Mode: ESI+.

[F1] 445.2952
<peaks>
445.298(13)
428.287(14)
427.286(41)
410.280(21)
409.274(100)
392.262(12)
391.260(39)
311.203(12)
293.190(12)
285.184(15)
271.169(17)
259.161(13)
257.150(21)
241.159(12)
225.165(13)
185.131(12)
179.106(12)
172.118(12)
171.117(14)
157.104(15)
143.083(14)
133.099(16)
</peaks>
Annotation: Fragments: 409.274 C27H37O3+, 391.260 C27H35O2+, 285.184 C19H25O2+, 271.169 C18H23O2+. Composition C27H41O5+; not identified further. It comes off at 283 s.

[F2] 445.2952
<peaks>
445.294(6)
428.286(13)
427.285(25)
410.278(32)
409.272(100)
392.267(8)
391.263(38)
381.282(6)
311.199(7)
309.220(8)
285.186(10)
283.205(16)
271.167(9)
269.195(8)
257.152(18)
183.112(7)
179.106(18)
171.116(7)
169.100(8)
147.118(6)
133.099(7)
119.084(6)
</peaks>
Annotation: Assigned ions: 427.285 C27H39O4+, 409.272 C27H37O3+, 391.263 C27H35O2+. Likely formula C27H40O5 ([M+H]+, ion C27H41O5+). Estimated probability 0.84. It comes off at 284 s.

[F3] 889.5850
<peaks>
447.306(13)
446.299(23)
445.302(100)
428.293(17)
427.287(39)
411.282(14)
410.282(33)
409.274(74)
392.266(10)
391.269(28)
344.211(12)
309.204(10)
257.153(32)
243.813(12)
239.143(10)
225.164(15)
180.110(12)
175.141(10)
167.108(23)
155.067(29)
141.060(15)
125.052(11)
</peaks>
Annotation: Tentative composition C54H81O10+. Another ion of the same compound would help confirm this. Estimated probability 0.54. It comes off at 285 s.

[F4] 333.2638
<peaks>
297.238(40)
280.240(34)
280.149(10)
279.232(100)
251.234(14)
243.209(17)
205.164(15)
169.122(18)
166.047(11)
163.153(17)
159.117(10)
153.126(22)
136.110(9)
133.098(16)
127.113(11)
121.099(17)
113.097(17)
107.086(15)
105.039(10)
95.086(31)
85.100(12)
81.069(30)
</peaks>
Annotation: Main product ions: 279.232 C18H31O2+, 169.122 C10H17O2+, 153.126 C10H17O+, 95.086 C7H11+. Likely formula C18H36O5 ([M+H]+, ion C18H37O5+). Estimated probability 0.79. It comes off at 287 s.

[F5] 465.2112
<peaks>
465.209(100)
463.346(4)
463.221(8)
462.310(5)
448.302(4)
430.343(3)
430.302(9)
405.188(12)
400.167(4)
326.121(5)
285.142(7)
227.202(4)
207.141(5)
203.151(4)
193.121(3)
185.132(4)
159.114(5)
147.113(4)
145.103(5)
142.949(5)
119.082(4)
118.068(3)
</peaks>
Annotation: Tentative composition C22H34NaO9+. This scan alone may not settle the call. It comes off at 288 s.

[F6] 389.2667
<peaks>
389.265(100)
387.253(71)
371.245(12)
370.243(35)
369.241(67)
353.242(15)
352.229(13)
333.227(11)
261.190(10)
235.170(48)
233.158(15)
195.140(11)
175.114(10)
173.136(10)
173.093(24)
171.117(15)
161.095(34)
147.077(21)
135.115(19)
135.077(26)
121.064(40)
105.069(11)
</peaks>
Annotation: Composition C24H37O4+; not identified further. This scan alone may not settle the call. It comes off at 288 s.

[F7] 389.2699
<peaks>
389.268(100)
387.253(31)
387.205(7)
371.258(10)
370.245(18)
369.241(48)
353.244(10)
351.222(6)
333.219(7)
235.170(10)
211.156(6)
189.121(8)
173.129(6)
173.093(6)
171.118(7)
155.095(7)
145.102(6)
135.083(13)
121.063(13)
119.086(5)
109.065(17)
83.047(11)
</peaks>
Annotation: Fragments: 121.063 C8H9O+, 109.065 C7H9O+. Tentative composition C24H37O4+. It comes off at 289 s.

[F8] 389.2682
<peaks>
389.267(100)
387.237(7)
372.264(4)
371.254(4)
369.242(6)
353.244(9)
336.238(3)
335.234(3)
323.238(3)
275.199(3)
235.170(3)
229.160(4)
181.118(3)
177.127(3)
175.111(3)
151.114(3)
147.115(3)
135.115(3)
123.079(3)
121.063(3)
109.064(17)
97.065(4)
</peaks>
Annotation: Main product ions: 335.234 C24H31O+, 229.160 C16H21O+, 109.064 C7H9O+, 97.065 C6H9O+. Likely formula C24H36O4 ([M+H]+, ion C24H37O4+). It comes off at 289 s.

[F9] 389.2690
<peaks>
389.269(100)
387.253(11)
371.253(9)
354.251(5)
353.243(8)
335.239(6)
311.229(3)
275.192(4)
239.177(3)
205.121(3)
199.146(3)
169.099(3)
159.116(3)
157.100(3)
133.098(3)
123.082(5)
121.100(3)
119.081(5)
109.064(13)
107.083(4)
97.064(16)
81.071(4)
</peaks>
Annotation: Composition C24H37O4+; not identified further. This scan alone may not settle the call. It comes off at 290 s.

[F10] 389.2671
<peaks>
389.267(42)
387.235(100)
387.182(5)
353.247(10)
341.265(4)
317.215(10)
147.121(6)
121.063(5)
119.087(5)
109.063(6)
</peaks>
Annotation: Composition C24H37O4+; not identified further. This scan alone may not settle the call. Much of the strong signal is not assigned to this ion. It comes off at 291 s.

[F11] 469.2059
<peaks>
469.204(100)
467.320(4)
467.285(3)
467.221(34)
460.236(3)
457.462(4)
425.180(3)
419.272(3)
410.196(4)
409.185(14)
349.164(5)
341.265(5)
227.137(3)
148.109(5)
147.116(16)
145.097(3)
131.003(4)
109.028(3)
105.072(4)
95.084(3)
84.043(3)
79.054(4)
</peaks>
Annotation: Tentative composition C21H34NaO10+. This scan alone may not settle the call. It comes off at 292 s.

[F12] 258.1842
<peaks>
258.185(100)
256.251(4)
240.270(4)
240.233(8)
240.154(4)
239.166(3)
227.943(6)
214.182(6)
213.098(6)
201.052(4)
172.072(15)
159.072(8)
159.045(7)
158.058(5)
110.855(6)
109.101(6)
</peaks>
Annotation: Tentative composition C17H24NO+. This scan alone may not settle the call. It comes off at 292 s.

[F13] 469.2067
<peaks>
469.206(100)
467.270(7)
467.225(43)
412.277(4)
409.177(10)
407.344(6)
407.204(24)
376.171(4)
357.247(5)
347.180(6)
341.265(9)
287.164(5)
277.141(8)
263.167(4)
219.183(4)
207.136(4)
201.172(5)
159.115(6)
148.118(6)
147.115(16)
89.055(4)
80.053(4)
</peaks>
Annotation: Tentative composition C21H34NaO10+. This scan alone may not settle the call. It comes off at 293 s.

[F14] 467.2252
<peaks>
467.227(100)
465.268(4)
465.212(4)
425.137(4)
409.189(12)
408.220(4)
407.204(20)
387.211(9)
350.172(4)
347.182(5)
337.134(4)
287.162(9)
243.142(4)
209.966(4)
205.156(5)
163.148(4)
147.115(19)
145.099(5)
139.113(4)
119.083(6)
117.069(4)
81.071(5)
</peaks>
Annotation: Tentative composition C22H36NaO9+. This scan alone may not settle the call. It comes off at 294 s.

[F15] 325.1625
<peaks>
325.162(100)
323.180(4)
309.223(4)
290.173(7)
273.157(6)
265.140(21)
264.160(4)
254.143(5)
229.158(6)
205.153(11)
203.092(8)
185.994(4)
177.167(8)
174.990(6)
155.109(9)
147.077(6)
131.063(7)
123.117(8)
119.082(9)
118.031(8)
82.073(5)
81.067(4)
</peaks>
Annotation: Tentative composition C15H26NaO6+. This scan alone may not settle the call. It comes off at 295 s.

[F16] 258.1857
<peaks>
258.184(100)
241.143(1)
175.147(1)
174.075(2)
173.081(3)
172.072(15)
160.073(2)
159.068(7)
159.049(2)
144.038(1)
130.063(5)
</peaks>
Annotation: Composition C17H24NO+; not identified further. This scan alone may not settle the call. It comes off at 296 s.

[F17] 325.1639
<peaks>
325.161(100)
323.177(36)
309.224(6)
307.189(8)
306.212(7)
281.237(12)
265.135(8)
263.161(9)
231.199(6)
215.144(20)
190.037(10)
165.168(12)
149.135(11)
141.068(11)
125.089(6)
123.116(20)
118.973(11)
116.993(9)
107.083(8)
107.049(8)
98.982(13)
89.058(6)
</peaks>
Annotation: Tentative composition C15H26NaO6+. This scan alone may not settle the call. It comes off at 296 s.

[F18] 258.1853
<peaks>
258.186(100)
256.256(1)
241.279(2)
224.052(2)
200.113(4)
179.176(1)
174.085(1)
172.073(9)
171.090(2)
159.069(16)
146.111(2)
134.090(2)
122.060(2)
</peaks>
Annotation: Likely formula C17H23NO ([M+H]+, ion C17H24NO+). It comes off at 296 s.

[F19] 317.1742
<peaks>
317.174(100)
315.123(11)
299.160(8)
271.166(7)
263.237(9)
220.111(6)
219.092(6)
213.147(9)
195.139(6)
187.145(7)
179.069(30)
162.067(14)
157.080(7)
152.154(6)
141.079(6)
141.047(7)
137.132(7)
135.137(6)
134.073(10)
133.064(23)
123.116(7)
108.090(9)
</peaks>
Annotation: Main product ions: 213.147 C12H21O3+, 179.069 C10H11O3+, 133.064 C9H9O+, 123.116 C9H15+. Tentative composition C19H25O4+. It comes off at 296 s.

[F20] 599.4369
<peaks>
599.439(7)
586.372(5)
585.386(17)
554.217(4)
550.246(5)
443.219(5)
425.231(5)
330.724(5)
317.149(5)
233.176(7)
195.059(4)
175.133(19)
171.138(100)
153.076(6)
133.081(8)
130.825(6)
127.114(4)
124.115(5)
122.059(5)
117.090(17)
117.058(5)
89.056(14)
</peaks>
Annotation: Fragment formulas: 175.133 C9H19O3+, 171.138 C10H19O2+, 153.076 C5H13O5+, 117.090 C6H13O2+. Tentative composition C30H63O11+. Estimated probability 0.58. It comes off at 298 s.
Candidates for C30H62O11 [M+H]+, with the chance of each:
  PPG (10), CC(O)COC(C)COC(C)COC(C)COC(C)COC(C)COC(C)COC(C)COC(C)COC(C)CO, p=0.20
  CC(O)COC(C)COC(C)COC(C)COC(C)COCC(C)OCC(C)OCC(C)OCC(C)OCC(C)O, p=0.04
  CCCCCCCCCCOCCOCCOCCOCCOCCOCCOCCOCCOCCOCCO, p=0.03
  not listed, p=0.73

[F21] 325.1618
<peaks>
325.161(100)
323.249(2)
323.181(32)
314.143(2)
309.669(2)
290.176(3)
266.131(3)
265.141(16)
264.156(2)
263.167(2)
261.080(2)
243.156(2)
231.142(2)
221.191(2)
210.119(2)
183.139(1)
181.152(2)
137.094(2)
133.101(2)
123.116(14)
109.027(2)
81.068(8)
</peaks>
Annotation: Tentative composition C15H26NaO6+. This scan alone may not settle the call. Estimated probability 0.80. It comes off at 299 s.

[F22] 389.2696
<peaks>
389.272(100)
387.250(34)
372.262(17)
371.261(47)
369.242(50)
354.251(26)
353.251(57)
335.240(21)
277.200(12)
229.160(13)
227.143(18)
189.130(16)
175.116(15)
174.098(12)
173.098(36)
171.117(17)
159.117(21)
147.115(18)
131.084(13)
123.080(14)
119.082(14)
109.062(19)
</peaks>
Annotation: Fragments with one fitting formula: 171.117 C13H15+, 159.117 C12H15+. It comes off at 299 s.

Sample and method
Organism or sample type: Homo sapiens
Acquired on: maXis
Study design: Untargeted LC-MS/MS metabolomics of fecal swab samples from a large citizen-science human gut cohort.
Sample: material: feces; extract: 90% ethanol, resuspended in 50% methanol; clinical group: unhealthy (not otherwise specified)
Dataset: AmericanGut3K dataset
Keywords: Fecal
